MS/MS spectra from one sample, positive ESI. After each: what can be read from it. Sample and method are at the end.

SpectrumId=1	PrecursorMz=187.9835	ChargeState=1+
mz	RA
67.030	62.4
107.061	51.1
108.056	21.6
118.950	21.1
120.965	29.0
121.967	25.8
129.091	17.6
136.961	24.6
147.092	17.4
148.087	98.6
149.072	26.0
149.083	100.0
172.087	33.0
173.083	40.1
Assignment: No annotation. It comes off at 400 s.

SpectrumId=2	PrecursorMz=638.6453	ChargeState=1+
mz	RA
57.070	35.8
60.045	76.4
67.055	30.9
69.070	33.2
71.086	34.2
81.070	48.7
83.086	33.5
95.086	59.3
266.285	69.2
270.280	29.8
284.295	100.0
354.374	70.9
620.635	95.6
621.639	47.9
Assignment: Precursor loses H2O to 620.635. A weak lead: Cer 41:0;O2, C41H83NO3, [M+H]+. It comes off at 367 s.

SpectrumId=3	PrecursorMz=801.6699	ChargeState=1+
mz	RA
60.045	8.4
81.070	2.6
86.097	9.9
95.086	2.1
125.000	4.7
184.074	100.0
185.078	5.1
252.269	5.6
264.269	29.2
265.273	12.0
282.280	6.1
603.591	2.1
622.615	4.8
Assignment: Fragments with one fitting formula: 86.097 C5H12N+, 60.045 C2H6NO+. It comes off at 428 s.

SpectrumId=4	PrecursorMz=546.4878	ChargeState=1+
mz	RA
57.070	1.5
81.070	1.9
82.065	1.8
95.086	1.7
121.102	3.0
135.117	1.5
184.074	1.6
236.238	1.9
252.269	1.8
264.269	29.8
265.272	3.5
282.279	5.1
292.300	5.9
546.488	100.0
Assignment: A weak lead: Cer 33:1;O2, C33H65NO3, [M+Na]+. Another ion of the same compound would help confirm this. It comes off at 432 s.

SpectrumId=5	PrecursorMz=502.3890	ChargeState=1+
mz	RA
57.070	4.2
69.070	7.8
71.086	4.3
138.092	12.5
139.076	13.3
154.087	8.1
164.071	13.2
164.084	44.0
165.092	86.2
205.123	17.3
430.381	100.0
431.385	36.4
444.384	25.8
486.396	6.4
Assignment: Best ion formula, uncertain: C31H52NO4+. It comes off at 416 s.

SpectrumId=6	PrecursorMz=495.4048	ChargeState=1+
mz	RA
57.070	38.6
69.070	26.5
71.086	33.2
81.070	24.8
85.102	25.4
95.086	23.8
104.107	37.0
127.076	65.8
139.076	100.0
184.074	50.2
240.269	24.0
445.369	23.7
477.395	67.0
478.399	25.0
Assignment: Precursor loses H2O to 477.395. Fragments with one fitting formula: 139.076 C8H11O2+, 127.076 C7H11O2+, 104.107 C5H14NO+, 85.102 C6H13+, 81.070 C6H9+, 71.086 C5H11+, 69.070 C5H9+, 57.070 C4H9+. Often a marker: 104.107 (choline); isomers are possible. It comes off at 360 s.

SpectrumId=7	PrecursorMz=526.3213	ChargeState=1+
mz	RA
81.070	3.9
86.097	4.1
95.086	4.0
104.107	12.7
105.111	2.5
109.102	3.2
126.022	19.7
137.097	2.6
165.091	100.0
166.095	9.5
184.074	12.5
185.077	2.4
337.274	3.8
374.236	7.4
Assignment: Ion C28H48NO6S+, likely [M+H]+ of C28H47NO6S; structure open. Likely class: Prenol lipids. It comes off at 306 s.
Structure candidates for C28H47NO6S [M+H]+, most likely first: Cc1c(C)c2c(c(C)c1O)CCC(C)(CCCC(C)CCCC(C)CCC(=O)NCCS(=O)(=O)O)O2 (in silico) (0.15); something else (0.85)

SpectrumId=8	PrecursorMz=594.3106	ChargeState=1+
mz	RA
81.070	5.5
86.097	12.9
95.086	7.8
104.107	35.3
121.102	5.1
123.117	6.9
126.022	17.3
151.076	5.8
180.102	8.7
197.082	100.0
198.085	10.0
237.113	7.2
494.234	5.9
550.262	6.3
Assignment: Best ion formula, uncertain: C31H48NO8S+. This scan alone may not settle the call. It comes off at 306 s.

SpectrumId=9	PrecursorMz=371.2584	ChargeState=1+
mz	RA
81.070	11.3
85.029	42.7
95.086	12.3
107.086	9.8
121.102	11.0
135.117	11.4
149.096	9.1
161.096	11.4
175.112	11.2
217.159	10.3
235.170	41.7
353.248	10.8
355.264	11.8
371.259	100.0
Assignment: Precursor loses H2O to 353.248. [M+H]+ of C24H34O3; best candidate, uncertain: 3-oxochola-4,6-dien-24-oate, CC(CCC(=O)O)C1CCC2C3C=CC4=CC(=O)CCC4(C)C3CCC12C. Likely class: Steroids and steroid derivatives. It comes off at 309 s.
Structure candidates for C24H34O3 [M+H]+, most likely first: 3-oxochola-4,6-dien-24-oate, CC(CCC(=O)O)C1CCC2C3C=CC4=CC(=O)CCC4(C)C3CCC12C (0.58); CC(CCC(=O)O)C1CCC2C3C=CC4=CCCC(=O)C4(C)C3CCC12C (0.06); CC(CC(=O)O)C1CCC2C3C=CC4=CC(=O)CC(C)C4(C)C3CCC12C (0.04); something else (0.32)

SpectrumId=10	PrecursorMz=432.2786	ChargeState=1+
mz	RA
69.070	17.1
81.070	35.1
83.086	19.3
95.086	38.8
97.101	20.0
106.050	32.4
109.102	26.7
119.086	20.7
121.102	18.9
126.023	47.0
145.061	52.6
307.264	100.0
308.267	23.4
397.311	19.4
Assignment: Fragments with one fitting formula: 145.061 C5H9N2O3+, 119.086 C9H11+, 109.102 C8H13+, 106.050 C3H8NO3+, 97.101 C7H13+, 95.086 C7H11+, 83.086 C6H11+, 81.070 C6H9+. It comes off at 311 s.

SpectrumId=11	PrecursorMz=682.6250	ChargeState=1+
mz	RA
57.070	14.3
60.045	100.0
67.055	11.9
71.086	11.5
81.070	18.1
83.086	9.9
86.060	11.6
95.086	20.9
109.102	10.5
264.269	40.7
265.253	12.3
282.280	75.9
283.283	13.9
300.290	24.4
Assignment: Fragments with one fitting formula: 109.102 C8H13+, 95.086 C7H11+, 86.060 C4H8NO+, 81.070 C6H9+, 71.086 C5H11+, 67.055 C5H7+, 60.045 C2H6NO+, 57.070 C4H9+. Formula candidates: C44H80N3O2+, score 0.38. It comes off at 371 s.

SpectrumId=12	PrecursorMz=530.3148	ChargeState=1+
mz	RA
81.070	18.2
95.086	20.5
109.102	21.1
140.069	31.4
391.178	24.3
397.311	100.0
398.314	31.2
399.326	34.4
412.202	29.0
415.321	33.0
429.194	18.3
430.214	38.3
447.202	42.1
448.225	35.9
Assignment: Fragments with one fitting formula: 109.102 C8H13+, 95.086 C7H11+, 81.070 C6H9+. It comes off at 294 s.

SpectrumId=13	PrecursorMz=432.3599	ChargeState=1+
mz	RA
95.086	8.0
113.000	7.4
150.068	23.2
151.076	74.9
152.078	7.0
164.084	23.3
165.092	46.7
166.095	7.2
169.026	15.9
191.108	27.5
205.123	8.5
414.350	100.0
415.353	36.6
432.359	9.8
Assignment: Precursor loses H2O to 414.350. Fragments with one fitting formula: 165.092 C10H13O2+, 95.086 C7H11+. Formula candidates: C26H46N3O2+, score 0.26; C24H51NO3P+, score 0.12. It comes off at 349 s.

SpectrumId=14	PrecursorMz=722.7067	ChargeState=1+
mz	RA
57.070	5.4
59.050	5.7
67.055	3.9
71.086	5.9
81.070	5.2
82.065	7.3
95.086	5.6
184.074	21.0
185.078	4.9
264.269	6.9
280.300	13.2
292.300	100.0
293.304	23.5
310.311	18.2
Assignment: Ion C46H92NO4+, likely [M+H]+ of C46H91NO4; structure open. It comes off at 389 s.

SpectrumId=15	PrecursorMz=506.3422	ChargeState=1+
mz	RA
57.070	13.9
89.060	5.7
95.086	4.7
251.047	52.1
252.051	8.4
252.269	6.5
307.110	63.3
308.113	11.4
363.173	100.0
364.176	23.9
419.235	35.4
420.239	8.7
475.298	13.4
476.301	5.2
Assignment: Fragments with one fitting formula: 89.060 C4H9O2+, 57.070 C4H9+. It comes off at 371 s.

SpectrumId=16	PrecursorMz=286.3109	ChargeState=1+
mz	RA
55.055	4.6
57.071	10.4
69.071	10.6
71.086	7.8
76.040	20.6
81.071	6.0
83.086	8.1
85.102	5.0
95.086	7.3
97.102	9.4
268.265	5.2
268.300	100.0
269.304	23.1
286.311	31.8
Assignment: Precursor loses H2O to 268.300. [M+H]+ of C18H39NO; a weak lead is 1-aminooctadecan-4-ol, CCCCCCCCCCCCCCC(O)CCCN or something close to it. It comes off at 316 s.

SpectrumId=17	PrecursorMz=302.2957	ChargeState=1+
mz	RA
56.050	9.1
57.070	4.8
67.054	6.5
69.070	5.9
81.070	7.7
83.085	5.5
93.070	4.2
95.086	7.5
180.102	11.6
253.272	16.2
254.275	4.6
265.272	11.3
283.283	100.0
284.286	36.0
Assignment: Fragments with one fitting formula: 95.086 C7H11+, 83.085 C6H11+, 81.070 C6H9+, 69.070 C5H9+, 67.054 C5H7+, 56.050 C3H6N+. It comes off at 300 s.

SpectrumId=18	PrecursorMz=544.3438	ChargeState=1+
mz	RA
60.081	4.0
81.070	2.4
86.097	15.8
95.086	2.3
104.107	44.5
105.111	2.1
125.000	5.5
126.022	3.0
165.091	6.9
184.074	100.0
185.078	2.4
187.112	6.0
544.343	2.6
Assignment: Ion C28H51NO7P+, likely [M+H]+ of C28H50NO7P; structure open. Likely class: Glycerophospholipids. It comes off at 304 s.

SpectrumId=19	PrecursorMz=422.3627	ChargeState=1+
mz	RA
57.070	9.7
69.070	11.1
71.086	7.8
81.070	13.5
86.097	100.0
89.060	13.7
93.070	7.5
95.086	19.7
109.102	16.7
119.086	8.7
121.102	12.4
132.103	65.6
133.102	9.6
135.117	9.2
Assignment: Fragments: 132.103 C6H14NO2+, 109.102 C8H13+, 95.086 C7H11+, 86.097 C5H12N+. Probably FA 20:2 amide of leucine, C26H47NO3, as [M+H]+. It comes off at 351 s.

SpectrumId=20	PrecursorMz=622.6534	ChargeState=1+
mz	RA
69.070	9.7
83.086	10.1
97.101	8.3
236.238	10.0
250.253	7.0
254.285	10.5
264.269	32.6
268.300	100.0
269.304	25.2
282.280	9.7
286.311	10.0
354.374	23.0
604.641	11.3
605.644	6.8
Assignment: Fragments with one fitting formula: 97.101 C7H13+, 83.086 C6H11+, 69.070 C5H9+. It comes off at 426 s.

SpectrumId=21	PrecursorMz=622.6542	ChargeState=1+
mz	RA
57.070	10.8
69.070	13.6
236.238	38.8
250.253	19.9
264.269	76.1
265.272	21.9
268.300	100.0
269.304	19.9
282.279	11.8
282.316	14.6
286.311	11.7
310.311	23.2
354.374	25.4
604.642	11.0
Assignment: Fragments with one fitting formula: 69.070 C5H9+, 57.070 C4H9+. It comes off at 380 s.

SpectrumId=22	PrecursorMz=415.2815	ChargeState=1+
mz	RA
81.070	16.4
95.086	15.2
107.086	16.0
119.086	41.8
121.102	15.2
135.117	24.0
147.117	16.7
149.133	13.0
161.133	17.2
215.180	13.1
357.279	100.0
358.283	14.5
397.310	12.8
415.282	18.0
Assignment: [M+Na]+ of C24H40O4; probably ChenoDeoxyCholic acid, CC(CCC(=O)O)C1CCC2C3C(O)CC4CC(O)CCC4(C)C3CCC12C or a near isomer. Likely class: Steroids and steroid derivatives. It comes off at 298 s.
Structure candidates for C24H40O4 [M+Na]+, most likely first: Deoxycholic acid, CC(CCC(=O)O)C1CCC2C3CCC4CC(O)CCC4(C)C3CC(O)C12C (0.30); CC(CCC(=O)O)C1CCC2C3CCC4CC(O)CCC4(C)C3C(O)CC12C (0.07); ChenoDeoxyCholic acid, CC(CCC(=O)O)C1CCC2C3C(O)CC4CC(O)CCC4(C)C3CCC12C (0.07); something else (0.56)

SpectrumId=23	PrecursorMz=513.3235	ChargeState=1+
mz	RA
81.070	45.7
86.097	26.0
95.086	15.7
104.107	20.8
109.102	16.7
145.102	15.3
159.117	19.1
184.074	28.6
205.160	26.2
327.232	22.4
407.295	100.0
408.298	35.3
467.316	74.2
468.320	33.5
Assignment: Fragments with one fitting formula: 159.117 C12H15+, 145.102 C11H13+, 109.102 C8H13+, 104.107 C5H14NO+, 95.086 C7H11+, 86.097 C5H12N+, 81.070 C6H9+. Often a marker: 104.107 (choline); isomers are possible. It comes off at 310 s.

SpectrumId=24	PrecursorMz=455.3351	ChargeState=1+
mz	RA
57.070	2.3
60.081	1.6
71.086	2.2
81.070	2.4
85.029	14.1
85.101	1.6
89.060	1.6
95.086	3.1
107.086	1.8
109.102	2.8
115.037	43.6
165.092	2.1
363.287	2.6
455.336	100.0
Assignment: Best ion formula, uncertain: C24H48NaO6+. This scan alone may not settle the call. It comes off at 326 s.

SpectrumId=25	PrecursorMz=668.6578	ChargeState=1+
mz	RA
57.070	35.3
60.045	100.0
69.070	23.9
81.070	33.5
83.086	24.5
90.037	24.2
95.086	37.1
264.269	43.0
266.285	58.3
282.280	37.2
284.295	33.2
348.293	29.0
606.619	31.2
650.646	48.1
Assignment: A weak lead: Cer 42:0;O3, C42H85NO4, [M+H]+. It comes off at 394 s.

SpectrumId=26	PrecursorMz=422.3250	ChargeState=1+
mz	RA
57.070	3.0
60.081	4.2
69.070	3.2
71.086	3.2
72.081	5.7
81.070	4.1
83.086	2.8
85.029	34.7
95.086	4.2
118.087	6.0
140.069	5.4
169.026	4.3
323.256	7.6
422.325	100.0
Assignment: Best ion formula, uncertain: C23H45NNaO4+. Another ion of the same compound would help confirm this. It comes off at 320 s.

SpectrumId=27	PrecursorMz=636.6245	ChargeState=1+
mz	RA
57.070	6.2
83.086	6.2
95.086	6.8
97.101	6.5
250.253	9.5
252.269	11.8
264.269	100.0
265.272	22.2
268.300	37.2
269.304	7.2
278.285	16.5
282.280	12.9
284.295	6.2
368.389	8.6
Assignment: Fragments with one fitting formula: 97.101 C7H13+, 95.086 C7H11+, 83.086 C6H11+, 57.070 C4H9+. It comes off at 406 s.

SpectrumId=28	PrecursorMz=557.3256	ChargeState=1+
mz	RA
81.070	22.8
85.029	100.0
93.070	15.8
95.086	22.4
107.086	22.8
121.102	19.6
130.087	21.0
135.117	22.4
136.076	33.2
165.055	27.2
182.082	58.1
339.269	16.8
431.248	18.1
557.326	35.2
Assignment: Fragments with one fitting formula: 136.076 C8H10NO+, 135.117 C10H15+, 130.087 C6H12NO2+, 121.102 C9H13+, 107.086 C8H11+, 95.086 C7H11+, 85.029 C4H5O2+, 81.070 C6H9+. Often a marker: 136.076 (tyrosine immonium); isomers are possible. Formula candidates: C28H49N2O7S+, score 0.11. It comes off at 277 s.

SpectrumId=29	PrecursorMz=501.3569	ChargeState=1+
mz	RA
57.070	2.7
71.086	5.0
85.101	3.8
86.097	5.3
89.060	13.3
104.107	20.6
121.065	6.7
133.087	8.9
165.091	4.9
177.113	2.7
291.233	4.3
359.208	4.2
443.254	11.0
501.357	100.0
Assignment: Fragments with one fitting formula: 133.087 C6H13O3+, 121.065 C8H9O+, 104.107 C5H14NO+, 89.060 C4H9O2+, 86.097 C5H12N+, 85.101 C6H13+, 71.086 C5H11+, 57.070 C4H9+. Often a marker: 133.087 (polyethylene glycol unit), 104.107 (choline), 89.060 (polyethylene glycol unit); isomers are possible. It comes off at 323 s.

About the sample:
Organism: Mus musculus
MS platform: Q Exactive
Material: feces
Study: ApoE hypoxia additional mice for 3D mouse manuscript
Tags: bile acids, murine
